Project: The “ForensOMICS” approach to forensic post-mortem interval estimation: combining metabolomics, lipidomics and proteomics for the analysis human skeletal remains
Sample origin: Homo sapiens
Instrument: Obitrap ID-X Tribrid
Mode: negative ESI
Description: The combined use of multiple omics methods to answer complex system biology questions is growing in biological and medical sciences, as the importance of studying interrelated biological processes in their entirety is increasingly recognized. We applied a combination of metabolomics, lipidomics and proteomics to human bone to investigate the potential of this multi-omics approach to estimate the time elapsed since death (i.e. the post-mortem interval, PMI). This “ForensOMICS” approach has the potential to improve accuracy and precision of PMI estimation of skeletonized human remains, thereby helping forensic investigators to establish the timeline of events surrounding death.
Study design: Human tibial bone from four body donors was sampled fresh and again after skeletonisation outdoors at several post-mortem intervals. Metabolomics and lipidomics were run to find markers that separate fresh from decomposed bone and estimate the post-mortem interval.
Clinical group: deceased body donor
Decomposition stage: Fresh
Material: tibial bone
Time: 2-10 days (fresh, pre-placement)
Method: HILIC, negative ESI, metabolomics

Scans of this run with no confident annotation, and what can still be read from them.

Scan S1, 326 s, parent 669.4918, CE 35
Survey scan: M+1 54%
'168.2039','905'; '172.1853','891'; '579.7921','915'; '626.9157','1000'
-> Ion formula probably C38H69O9-. Another ion of the same compound would help confirm this. Some main peaks are unassigned, so the spectrum may be mixed.

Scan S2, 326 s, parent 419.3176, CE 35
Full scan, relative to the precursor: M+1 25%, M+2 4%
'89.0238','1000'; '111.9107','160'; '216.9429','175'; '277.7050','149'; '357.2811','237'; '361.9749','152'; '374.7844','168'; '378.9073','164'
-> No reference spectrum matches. Tentative formulas, best first: C26H43O4- (score 0.29, explains 38%).

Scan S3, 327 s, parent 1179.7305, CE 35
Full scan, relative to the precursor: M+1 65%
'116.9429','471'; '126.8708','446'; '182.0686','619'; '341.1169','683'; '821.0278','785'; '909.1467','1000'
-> Ion formula probably C59H107N2O21-. A better scan would help confirm this. Some main peaks are unassigned, so the spectrum may be mixed.

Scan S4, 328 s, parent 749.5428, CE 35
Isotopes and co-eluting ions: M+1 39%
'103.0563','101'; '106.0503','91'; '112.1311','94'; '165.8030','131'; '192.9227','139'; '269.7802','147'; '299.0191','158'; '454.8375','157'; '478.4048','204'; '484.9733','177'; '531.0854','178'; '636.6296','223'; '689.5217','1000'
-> Ion formula probably C39H78N2O9P-. A better scan would help confirm this.

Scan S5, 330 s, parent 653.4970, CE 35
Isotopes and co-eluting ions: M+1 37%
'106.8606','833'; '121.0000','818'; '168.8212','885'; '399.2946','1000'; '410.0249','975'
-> Ion formula probably C38H69O8-. A better scan would help confirm this. Some main peaks are unassigned, so the spectrum may be mixed.

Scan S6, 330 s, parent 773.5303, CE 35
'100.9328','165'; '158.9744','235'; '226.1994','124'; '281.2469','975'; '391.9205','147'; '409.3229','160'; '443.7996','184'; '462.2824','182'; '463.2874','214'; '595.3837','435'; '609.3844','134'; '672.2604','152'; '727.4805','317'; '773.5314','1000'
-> Ion formula C42H78O10P-; adduct and structure open. A better scan would help confirm this. The spectrum may be mixed.

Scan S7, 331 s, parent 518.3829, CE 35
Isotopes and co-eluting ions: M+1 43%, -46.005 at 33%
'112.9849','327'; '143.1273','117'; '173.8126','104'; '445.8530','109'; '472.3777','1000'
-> Ion formula probably C31H52NO5-. A better scan would help confirm this. Estimated probability 0.74.
Peaks:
472.3777 C30H50NO3- loss of CH2O2

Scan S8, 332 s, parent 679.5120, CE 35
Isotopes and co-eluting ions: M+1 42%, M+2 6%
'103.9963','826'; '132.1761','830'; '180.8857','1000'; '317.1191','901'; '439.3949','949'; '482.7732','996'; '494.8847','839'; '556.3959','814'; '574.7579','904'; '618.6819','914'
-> Ion formula C40H71O8-; adduct and structure open. A better scan would help confirm this. Some main peaks are unassigned, so the spectrum may be mixed.

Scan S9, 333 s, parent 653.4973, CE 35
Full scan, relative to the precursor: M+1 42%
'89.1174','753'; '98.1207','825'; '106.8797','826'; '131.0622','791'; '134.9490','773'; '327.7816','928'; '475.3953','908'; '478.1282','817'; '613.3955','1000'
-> Ion formula probably C38H69O8-. A better scan would help confirm this. Some main peaks are unassigned, so the spectrum may be mixed.

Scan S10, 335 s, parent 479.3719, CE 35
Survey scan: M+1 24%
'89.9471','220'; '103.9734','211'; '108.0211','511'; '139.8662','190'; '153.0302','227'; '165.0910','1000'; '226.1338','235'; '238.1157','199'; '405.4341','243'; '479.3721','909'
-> Ion C29H51O5-, likely [M-H]- of C29H52O5; structure open. A better scan would help confirm this. Estimated probability 0.92.
Peaks:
479.3721 precursor
165.0910 C10H13O2-

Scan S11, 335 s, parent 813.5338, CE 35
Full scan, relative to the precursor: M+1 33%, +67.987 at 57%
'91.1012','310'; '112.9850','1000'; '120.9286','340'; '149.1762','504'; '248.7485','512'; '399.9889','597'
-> Ion formula probably C41H79N2NaO10P-. Another ion of the same compound would help confirm this. Some main peaks are unassigned, so the spectrum may be mixed.

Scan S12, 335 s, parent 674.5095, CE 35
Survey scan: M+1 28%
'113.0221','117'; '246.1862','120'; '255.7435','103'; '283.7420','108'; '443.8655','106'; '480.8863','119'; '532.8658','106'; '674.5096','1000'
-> Likely inorganic or metal-containing ion. Estimated probability 0.65.

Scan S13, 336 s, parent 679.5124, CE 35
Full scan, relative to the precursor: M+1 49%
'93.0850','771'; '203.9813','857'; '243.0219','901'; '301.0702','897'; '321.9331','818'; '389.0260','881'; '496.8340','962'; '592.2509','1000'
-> Ion formula probably C40H71O8-. A better scan would help confirm this. Some main peaks are unassigned, so the spectrum may be mixed.

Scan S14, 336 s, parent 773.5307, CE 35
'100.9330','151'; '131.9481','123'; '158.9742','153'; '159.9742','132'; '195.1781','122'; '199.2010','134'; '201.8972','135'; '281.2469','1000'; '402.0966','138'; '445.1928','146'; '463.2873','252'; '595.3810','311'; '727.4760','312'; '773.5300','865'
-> Ion formula probably C42H78O10P-. A better scan would help confirm this. The spectrum may be mixed.

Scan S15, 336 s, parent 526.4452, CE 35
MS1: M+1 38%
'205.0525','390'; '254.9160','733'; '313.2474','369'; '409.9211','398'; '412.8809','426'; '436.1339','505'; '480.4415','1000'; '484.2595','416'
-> Ion formula probably C31H60NO5-. Some main peaks are unassigned, so the spectrum may be mixed.
